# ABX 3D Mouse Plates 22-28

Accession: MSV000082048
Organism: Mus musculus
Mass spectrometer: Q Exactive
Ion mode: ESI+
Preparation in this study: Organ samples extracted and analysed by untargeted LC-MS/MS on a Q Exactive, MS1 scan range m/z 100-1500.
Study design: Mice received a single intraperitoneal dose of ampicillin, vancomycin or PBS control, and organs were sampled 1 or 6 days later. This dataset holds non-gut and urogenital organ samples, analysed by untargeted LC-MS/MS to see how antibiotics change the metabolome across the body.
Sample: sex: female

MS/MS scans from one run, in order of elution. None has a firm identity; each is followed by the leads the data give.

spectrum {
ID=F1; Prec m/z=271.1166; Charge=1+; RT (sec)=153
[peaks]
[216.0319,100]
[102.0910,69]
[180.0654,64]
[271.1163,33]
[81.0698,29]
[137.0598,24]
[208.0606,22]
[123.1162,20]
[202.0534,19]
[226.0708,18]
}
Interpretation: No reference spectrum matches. Formula: undetermined. Small ions: 137.0598 C8H9O2+, 123.1162 C9H15+, 102.0910 C5H12NO+, 81.0698 C6H9+.

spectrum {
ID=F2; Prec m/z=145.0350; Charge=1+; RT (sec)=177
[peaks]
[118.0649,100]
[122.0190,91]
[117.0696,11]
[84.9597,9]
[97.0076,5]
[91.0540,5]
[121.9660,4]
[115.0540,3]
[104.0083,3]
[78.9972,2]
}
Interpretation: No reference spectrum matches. Formula: undetermined.

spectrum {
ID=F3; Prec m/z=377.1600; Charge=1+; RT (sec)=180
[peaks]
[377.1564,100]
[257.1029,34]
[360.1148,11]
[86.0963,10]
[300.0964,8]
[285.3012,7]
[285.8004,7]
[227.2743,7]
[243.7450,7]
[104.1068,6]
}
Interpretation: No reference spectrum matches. Formula: undetermined. Small ions: 104.1068 C5H14NO+, 86.0963 C5H12N+.

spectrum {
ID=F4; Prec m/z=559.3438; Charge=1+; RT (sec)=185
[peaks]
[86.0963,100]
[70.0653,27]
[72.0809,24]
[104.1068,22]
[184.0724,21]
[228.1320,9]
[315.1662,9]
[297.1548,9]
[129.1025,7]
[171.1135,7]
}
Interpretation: Ion formula probably C25H47N6O8+. The call may need more than this one scan.
Peak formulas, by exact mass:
- 315.1662: C13H23N4O5+
- 184.0724: C9H12O4+•
- 171.1135: C8H15N2O2+
- 129.1025: C6H13N2O+
- 104.1068: C5H14NO+
- 86.0963: C5H12N+
- 72.0809: C4H10N+
- 70.0653: C4H8N+

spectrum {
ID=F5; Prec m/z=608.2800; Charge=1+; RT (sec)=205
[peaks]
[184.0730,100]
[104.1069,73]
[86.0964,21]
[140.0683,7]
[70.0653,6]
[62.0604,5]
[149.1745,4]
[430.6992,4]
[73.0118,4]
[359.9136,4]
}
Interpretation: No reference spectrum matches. Formula: undetermined. Small ions: 104.1069 C5H14NO+, 86.0964 C5H12N+, 70.0653 C4H8N+.

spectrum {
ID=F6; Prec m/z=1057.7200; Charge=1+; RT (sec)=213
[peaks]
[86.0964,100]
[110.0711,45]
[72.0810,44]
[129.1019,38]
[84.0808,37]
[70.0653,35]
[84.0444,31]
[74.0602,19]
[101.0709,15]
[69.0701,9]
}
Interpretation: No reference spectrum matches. Formula: undetermined. Small ions: 129.1019 C6H13N2O+, 110.0711 C5H8N3+, 101.0709 C4H9N2O+, 86.0964 C5H12N+, 84.0808 C5H10N+, 84.0444 C4H6NO+, 74.0602 C3H8NO+, 72.0810 C4H10N+, 70.0653 C4H8N+, 69.0701 C5H9+.

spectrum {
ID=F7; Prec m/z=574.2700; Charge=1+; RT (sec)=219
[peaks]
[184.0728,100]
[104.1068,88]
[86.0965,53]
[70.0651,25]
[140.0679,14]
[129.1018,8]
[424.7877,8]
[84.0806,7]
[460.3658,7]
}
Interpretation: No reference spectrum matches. Formula: undetermined. Small ions: 104.1068 C5H14NO+, 86.0965 C5H12N+, 84.0806 C5H10N+, 70.0651 C4H8N+.

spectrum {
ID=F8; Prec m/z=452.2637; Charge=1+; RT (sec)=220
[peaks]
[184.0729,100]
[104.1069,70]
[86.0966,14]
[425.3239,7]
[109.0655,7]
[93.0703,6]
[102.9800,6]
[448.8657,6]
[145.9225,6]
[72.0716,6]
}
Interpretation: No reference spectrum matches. Formula candidates: C24H38NO7+ (53% of fragment height). Small ions: 104.1069 C5H14NO+, 93.0703 C7H9+, 86.0966 C5H12N+.

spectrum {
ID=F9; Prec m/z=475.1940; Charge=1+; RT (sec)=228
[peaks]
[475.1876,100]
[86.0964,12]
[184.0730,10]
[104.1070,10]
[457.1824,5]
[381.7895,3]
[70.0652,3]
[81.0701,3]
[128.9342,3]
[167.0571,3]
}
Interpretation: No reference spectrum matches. Formula: undetermined. Small ions: 104.1070 C5H14NO+, 86.0964 C5H12N+, 81.0701 C6H9+, 70.0652 C4H8N+.

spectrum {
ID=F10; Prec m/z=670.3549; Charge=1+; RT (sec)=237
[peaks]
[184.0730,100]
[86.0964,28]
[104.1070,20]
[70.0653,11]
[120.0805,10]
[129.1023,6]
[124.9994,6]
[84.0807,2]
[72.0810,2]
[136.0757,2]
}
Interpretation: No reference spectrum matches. Formula: undetermined. Small ions: 129.1023 C6H13N2O+, 120.0805 C8H10N+, 104.1070 C5H14NO+, 86.0964 C5H12N+, 70.0653 C4H8N+.

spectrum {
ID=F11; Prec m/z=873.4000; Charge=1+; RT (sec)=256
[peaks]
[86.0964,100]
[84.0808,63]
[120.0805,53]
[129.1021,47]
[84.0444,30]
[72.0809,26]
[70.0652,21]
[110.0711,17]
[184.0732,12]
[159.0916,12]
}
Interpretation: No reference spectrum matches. Formula: undetermined. Small ions: 159.0916 C10H11N2+, 129.1021 C6H13N2O+, 120.0805 C8H10N+, 110.0711 C5H8N3+, 86.0964 C5H12N+, 84.0808 C5H10N+, 84.0444 C4H6NO+, 72.0809 C4H10N+, 70.0652 C4H8N+.

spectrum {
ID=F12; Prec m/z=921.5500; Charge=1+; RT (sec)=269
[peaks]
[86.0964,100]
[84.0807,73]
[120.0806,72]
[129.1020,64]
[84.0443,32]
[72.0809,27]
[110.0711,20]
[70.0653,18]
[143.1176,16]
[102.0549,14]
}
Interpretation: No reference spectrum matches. Formula: undetermined. Small ions: 143.1176 C7H15N2O+, 129.1020 C6H13N2O+, 120.0806 C8H10N+, 110.0711 C5H8N3+, 102.0549 C4H8NO2+, 86.0964 C5H12N+, 84.0807 C5H10N+, 84.0443 C4H6NO+, 72.0809 C4H10N+, 70.0653 C4H8N+.

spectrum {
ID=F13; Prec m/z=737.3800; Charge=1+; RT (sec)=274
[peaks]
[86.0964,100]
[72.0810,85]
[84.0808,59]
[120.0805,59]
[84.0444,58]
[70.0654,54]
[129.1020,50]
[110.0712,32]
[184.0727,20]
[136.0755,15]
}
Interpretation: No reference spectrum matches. Formula candidates: C32H57N4O15+ (100% of fragment height). Small ions: 136.0755 C8H10NO+, 129.1020 C6H13N2O+, 120.0805 C8H10N+, 110.0712 C5H8N3+, 86.0964 C5H12N+, 84.0808 C5H10N+, 84.0444 C4H6NO+, 72.0810 C4H10N+, 70.0654 C4H8N+.

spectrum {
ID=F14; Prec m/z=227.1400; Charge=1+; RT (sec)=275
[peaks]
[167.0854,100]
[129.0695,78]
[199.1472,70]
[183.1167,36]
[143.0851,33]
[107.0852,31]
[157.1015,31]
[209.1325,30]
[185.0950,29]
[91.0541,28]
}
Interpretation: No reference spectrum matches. Formula: undetermined. Small ions: 107.0852 C8H11+, 91.0541 C7H7+.

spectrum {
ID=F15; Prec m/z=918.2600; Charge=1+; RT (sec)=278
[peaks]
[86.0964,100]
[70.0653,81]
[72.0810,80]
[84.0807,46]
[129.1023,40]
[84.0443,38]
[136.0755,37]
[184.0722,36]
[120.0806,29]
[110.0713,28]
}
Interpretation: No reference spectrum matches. Formula: undetermined. Small ions: 136.0755 C8H10NO+, 129.1023 C6H13N2O+, 120.0806 C8H10N+, 110.0713 C5H8N3+, 86.0964 C5H12N+, 84.0807 C5H10N+, 84.0443 C4H6NO+, 72.0810 C4H10N+, 70.0653 C4H8N+.

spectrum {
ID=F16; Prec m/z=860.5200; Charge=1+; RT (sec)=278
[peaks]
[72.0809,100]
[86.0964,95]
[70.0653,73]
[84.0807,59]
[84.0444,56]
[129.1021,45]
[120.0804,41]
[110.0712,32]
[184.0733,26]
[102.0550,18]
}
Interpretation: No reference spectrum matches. Formula: undetermined. Small ions: 129.1021 C6H13N2O+, 120.0804 C8H10N+, 110.0712 C5H8N3+, 102.0550 C4H8NO2+, 86.0964 C5H12N+, 84.0807 C5H10N+, 84.0444 C4H6NO+, 72.0809 C4H10N+, 70.0653 C4H8N+.

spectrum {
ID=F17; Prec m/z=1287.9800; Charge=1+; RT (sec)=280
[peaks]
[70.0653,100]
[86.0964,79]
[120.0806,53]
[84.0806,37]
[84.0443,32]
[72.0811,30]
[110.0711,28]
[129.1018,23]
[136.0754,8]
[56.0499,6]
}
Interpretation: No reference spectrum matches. Formula: undetermined. Small ions: 136.0754 C8H10NO+, 129.1018 C6H13N2O+, 120.0806 C8H10N+, 110.0711 C5H8N3+, 86.0964 C5H12N+, 84.0806 C5H10N+, 84.0443 C4H6NO+, 72.0811 C4H10N+, 70.0653 C4H8N+, 56.0499 C3H6N+.

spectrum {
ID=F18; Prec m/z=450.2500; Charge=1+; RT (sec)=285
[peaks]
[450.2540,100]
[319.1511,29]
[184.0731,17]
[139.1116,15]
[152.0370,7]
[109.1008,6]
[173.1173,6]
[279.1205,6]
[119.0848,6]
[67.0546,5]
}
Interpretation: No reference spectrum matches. Formula: undetermined. Small ions: 173.1173 C9H17O3+, 139.1116 C9H15O+, 119.0848 C9H11+, 109.1008 C8H13+, 67.0546 C5H7+.

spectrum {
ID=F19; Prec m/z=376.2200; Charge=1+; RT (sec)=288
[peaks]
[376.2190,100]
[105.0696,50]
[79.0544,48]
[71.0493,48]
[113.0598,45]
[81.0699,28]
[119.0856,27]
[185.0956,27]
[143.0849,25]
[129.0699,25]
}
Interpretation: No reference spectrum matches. Formula: undetermined. Small ions: 143.0849 C11H11+, 129.0699 C10H9+, 119.0856 C9H11+, 113.0598 C6H9O2+, 105.0696 C8H9+, 81.0699 C6H9+, 79.0544 C6H7+, 71.0493 C4H7O+.

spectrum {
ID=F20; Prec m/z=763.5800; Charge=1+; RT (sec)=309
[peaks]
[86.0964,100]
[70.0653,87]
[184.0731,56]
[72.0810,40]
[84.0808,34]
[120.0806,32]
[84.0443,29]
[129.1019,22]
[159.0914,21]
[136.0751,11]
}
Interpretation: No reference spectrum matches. Formula: undetermined. Small ions: 159.0914 C10H11N2+, 129.1019 C6H13N2O+, 120.0806 C8H10N+, 86.0964 C5H12N+, 84.0808 C5H10N+, 84.0443 C4H6NO+, 72.0810 C4H10N+, 70.0653 C4H8N+.

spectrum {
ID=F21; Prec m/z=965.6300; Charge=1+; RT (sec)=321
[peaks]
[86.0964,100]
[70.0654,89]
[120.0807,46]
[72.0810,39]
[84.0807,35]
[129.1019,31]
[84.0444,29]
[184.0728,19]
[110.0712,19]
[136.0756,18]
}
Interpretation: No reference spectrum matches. Formula: undetermined. Small ions: 136.0756 C8H10NO+, 129.1019 C6H13N2O+, 120.0807 C8H10N+, 110.0712 C5H8N3+, 86.0964 C5H12N+, 84.0807 C5H10N+, 84.0444 C4H6NO+, 72.0810 C4H10N+, 70.0654 C4H8N+.

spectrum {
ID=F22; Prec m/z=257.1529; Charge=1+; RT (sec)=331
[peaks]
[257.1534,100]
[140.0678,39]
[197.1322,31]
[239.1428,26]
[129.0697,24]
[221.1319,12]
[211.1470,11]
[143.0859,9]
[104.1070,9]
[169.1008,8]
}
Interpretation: Composition C17H21O2+; not identified further.
Peak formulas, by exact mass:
- 257.1534: C17H21O2+ (precursor)
- 239.1428: C17H19O+ (H2O lost)
- 221.1319: C17H17+ (2 H2O lost)
- 211.1470: C16H19+ (CH2O2 lost)
- 197.1322: C15H17+ (C2H4O2 lost)
- 169.1008: C13H13+ (C4H8O2 lost)
- 143.0859: C11H11+ (C6H10O2 lost)
- 129.0697: C10H9+ (C7H12O2 lost)

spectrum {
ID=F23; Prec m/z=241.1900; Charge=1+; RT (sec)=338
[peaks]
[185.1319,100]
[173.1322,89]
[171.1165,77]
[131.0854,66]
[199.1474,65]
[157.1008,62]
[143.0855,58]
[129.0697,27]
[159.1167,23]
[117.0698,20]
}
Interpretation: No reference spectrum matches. Formula: undetermined.

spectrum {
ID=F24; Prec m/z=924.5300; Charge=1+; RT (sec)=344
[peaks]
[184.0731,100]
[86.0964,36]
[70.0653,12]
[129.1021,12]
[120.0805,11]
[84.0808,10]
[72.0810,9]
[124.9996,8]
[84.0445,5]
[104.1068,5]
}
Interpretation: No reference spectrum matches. Formula: undetermined. Small ions: 129.1021 C6H13N2O+, 120.0805 C8H10N+, 86.0964 C5H12N+, 84.0808 C5H10N+, 72.0810 C4H10N+, 70.0653 C4H8N+.

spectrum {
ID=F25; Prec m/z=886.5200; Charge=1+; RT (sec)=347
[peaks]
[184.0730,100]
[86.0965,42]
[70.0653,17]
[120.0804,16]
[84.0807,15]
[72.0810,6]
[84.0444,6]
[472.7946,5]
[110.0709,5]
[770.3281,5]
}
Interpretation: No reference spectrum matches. Formula: undetermined. Small ions: 120.0804 C8H10N+, 110.0709 C5H8N3+, 86.0965 C5H12N+, 84.0807 C5H10N+, 84.0444 C4H6NO+, 72.0810 C4H10N+, 70.0653 C4H8N+.

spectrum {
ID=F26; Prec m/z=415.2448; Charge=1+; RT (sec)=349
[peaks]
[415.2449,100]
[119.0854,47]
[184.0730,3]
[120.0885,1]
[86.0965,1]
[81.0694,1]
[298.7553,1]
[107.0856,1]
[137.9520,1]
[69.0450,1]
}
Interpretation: Ion formula probably C23H36NaO5+. This ion alone may not settle the call.
Peak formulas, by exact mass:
- 415.2449: C23H36NaO5+ (precursor)
- 119.0854: C9H11+

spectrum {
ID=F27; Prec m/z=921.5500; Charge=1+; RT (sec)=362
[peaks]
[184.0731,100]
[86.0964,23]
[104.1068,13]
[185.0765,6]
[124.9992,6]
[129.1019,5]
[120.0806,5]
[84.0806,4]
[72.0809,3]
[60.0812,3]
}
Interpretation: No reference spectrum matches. Formula: undetermined. Small ions: 104.1068 C5H14NO+, 86.0964 C5H12N+.

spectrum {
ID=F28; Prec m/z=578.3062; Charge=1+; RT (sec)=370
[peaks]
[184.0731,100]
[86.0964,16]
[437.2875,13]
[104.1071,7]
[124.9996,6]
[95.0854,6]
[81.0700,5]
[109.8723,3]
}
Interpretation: Composition C27H49NO10P+; not identified further. Class: Glycerophospholipids. This scan alone may not settle the call.
Peak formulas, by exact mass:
- 437.2875: C25H41O6+ (C2H8NO4P lost)
- 184.0731: C5H15NO4P+
- 124.9996: C2H6O4P+
- 104.1071: C5H14NO+
- 95.0854: C7H11+
- 86.0964: C5H12N+
- 81.0700: C6H9+

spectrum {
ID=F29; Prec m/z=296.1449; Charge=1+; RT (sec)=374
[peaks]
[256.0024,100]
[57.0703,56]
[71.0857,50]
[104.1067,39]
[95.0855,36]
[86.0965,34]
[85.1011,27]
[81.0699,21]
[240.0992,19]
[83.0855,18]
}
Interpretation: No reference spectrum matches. Formula: undetermined. Small ions: 104.1067 C5H14NO+, 95.0855 C7H11+, 86.0965 C5H12N+, 85.1011 C6H13+, 83.0855 C6H11+, 81.0699 C6H9+, 71.0857 C5H11+, 57.0703 C4H9+.

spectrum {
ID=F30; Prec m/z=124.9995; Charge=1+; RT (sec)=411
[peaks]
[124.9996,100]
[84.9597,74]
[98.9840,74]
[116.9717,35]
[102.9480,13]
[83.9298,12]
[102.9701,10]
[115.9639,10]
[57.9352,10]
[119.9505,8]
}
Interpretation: Likely inorganic or metal-containing ion.
